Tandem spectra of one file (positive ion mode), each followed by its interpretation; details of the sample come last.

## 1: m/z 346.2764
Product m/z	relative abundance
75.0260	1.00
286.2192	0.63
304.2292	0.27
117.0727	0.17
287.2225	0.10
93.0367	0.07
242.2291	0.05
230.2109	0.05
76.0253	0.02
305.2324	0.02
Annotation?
Precursor loses C3H6 to 304.2292. Formula candidates: C19H40NO2S+ (81% of fragment height). It comes off at 827 s.

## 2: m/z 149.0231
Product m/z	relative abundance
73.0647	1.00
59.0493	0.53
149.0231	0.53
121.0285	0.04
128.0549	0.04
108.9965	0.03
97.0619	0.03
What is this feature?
Ion formula C8H5O3+; adduct and structure open. A better scan would help confirm this. Much of the strong signal is not assigned to this ion. It comes off at 844 s.

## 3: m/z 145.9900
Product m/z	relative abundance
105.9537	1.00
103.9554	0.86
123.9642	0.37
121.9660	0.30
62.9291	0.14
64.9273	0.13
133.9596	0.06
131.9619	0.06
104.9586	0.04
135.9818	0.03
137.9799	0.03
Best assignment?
Likely inorganic or metal-containing ion. Confidence 0.80. It comes off at 814 s.

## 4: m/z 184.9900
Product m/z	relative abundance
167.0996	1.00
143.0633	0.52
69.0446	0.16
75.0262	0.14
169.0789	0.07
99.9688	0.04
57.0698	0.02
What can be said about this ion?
Likely inorganic or metal-containing ion. A better scan would help confirm this. Confidence 0.78. It comes off at 849 s.

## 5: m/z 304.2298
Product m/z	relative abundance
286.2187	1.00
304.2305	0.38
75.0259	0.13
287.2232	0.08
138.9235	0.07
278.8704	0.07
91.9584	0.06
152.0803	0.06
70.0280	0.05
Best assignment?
Precursor loses H2O to 286.2187. Small ions: 70.0280 C3H4NO+. Formula candidates: C16H34NO2S+ (55% of fragment height). It comes off at 833 s.

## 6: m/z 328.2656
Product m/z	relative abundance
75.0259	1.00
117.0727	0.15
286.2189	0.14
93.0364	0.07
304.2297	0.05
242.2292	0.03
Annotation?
Precursor loses C3H6 to 286.2189. Formula candidates: C19H38NOS+ (76% of fragment height). If right, neutral C19H37NOS, [M+H]+. If C19H38NOS+: peaks explained: 286.2189 C16H32NOS+, 117.0727 C6H13S+, 93.0364 C3H9OS+, 75.0259 C3H7S+. It comes off at 811 s.

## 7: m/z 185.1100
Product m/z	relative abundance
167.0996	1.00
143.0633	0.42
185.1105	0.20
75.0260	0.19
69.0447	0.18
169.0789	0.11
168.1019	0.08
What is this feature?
Precursor loses H2O to 167.0996, C3H6 to 143.0633. Small ions: 69.0447 C3H5N2+. It comes off at 840 s.

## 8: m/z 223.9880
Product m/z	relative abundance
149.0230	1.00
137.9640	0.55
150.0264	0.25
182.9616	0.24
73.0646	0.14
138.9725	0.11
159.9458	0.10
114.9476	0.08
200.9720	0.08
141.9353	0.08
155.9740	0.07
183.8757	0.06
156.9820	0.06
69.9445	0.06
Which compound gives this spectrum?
Likely inorganic or metal-containing ion. Confidence 0.80. It comes off at 843 s.

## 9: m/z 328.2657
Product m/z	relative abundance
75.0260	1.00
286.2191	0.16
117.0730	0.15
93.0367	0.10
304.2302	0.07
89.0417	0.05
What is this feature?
Precursor loses C3H6 to 286.2191. Formula candidates: C19H38NOS+ (77% of fragment height). It comes off at 821 s.

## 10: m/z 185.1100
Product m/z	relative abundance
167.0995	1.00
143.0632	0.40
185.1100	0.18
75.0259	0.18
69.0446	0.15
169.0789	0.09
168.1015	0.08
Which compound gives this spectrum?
Precursor loses H2O to 167.0995, C3H6 to 143.0632. Small ions: 69.0446 C3H5N2+. It comes off at 819 s.

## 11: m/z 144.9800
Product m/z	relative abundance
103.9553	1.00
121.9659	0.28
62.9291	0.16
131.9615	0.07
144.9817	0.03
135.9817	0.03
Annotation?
Likely inorganic or metal-containing ion. Confidence 0.80. It comes off at 829 s.

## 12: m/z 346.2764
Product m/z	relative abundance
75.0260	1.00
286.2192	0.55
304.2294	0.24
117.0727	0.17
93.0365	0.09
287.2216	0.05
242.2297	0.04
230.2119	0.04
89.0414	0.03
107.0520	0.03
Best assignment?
Precursor loses C3H6 to 304.2294. Formula candidates: C19H40NO2S+ (85% of fragment height). If right, neutral C19H39NO2S, [M+H]+. If C19H40NO2S+: fragments: 304.2294 C16H34NO2S+, 286.2192 C16H32NOS+, 117.0727 C6H13S+, 93.0365 C3H9OS+, 75.0260 C3H7S+. It comes off at 848 s.

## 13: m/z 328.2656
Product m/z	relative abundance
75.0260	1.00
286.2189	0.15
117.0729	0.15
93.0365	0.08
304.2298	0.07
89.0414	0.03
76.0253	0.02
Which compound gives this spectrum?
Precursor loses C3H6 to 286.2189. Formula candidates: C19H38NOS+ (81% of fragment height). If right, neutral C19H37NOS, [M+H]+. If C19H38NOS+: peaks explained: 286.2189 C16H32NOS+, 117.0729 C6H13S+, 93.0365 C3H9OS+, 75.0260 C3H7S+. It comes off at 832 s.

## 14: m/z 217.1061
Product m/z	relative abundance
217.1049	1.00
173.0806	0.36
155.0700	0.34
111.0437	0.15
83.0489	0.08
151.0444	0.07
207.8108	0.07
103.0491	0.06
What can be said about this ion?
Small ions: 173.0806 C8H13O4+, 155.0700 C8H11O3+, 111.0437 C6H7O2+, 83.0489 C5H7O+. Formula candidates: C10H17O5+ (70% of fragment height). It comes off at 845 s.

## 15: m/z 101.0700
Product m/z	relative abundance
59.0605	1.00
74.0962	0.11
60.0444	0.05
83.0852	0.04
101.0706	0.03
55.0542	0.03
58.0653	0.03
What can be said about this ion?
Precursor loses C2H2O to 59.0605. Small ions: 60.0444 C2H6NO+, 59.0605 C2H7N2+. It comes off at 815 s.

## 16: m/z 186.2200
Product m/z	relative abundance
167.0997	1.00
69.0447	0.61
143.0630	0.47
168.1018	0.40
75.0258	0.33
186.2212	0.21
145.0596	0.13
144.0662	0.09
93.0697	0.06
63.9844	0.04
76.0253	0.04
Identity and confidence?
Unknown. It comes off at 820 s.

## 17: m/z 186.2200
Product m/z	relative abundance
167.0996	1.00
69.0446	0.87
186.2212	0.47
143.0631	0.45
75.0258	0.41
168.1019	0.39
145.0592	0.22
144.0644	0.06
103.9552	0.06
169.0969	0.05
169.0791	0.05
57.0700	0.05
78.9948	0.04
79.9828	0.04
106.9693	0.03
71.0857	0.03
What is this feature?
Not annotated. It comes off at 831 s.

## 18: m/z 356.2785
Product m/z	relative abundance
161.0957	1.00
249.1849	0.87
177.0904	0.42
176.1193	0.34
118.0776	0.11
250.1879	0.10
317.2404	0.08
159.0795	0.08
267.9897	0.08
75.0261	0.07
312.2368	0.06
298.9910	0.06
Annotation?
[M+NH4]+ of C20H34O4; best candidate, uncertain: 1,4-bis(2-tert-butylperoxypropan-2-yl)benzene, CC(C)(C)OOC(C)(C)c1ccc(C(C)(C)OOC(C)(C)C)cc1. Confidence 0.56. It comes off at 815 s.
Structure candidates for C20H34O4 [M+NH4]+, most likely first: 1,4-bis(2-tert-butylperoxypropan-2-yl)benzene, CC(C)(C)OOC(C)(C)c1ccc(C(C)(C)OOC(C)(C)C)cc1 0.56; other 0.44
Assigned peaks: 118.0776 C9H10+•; 159.0795 C11H11O+; 161.0957 C11H13O+; 176.1193 C12H16O+•; 177.0904 C11H13O2+

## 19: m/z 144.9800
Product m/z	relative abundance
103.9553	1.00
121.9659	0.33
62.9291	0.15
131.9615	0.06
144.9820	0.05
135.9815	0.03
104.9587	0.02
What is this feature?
Likely inorganic or metal-containing ion. Confidence 0.80. It comes off at 840 s.

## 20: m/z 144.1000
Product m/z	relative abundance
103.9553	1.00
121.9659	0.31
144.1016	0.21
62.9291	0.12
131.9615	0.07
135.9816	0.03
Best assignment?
Likely inorganic or metal-containing ion. Confidence 0.80. It comes off at 831 s.

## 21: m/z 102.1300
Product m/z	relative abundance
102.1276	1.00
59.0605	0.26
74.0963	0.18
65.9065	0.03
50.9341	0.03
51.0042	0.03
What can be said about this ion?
No annotation. It comes off at 810 s.

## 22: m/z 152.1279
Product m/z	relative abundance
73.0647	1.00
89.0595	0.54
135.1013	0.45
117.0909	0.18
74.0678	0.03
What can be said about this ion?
Likely 2-(2-Ethoxyethoxy)ethanol, CCOCCOCCO (C6H14O3, [M+NH4]+). Confidence 0.81. It comes off at 836 s.
Structure candidates for C6H14O3 [M+NH4]+, most likely first: 2-(2-Ethoxyethoxy)ethanol, CCOCCOCCO 0.81; other 0.19
Assigned peaks: 73.0647 C4H9O+; 89.0595 C4H9O2+; 117.0909 C6H13O2+; 135.1013 C6H15O3+

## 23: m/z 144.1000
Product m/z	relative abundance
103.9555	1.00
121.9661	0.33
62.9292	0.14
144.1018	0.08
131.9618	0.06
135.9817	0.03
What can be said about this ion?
Likely inorganic or metal-containing ion. Confidence 0.80. It comes off at 820 s.

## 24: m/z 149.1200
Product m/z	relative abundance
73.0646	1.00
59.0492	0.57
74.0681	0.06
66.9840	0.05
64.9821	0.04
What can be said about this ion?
No annotation. It comes off at 831 s.

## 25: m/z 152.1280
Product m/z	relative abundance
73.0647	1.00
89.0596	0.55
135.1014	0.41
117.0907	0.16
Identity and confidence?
Likely 2-(2-Ethoxyethoxy)ethanol, CCOCCOCCO (C6H14O3, [M+NH4]+). Confidence 0.81. It comes off at 826 s.
Structure candidates for C6H14O3 [M+NH4]+, most likely first: 2-(2-Ethoxyethoxy)ethanol, CCOCCOCCO 0.81; other 0.19
Assigned peaks: 73.0647 C4H9O+; 89.0596 C4H9O2+; 117.0907 C6H13O2+; 135.1014 C6H15O3+

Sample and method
Organisms in the study include: Bacteria, Fungi
Acquired on: Q Exactive Plus
Method: reverse phase LC-MS/MS, Q Exactive Plus
Material: wood shavings extract
Extract: 50% methanol soak
Dataset: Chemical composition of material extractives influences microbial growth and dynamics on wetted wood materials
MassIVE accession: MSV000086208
